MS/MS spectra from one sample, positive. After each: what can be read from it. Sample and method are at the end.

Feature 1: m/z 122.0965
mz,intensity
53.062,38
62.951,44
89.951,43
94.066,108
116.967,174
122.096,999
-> Tentative composition C8H12N+. Eluted at 13.5 min.

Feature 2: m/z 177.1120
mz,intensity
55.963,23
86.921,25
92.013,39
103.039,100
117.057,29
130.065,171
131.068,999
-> Tentative composition C8H17O4+. Much of the strong signal is not assigned to this ion. Eluted at 13.6 min.

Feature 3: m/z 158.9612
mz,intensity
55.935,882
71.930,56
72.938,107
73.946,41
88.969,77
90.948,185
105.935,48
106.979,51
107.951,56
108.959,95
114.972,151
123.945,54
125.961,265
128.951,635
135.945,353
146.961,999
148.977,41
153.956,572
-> Reads as inorganic or metal-containing ion. Estimated probability 0.80. Eluted at 13.7 min.

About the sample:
Acquired on: Q Exactive
Material: sewage sludge
Method: iterative inclusion list acquisition
Data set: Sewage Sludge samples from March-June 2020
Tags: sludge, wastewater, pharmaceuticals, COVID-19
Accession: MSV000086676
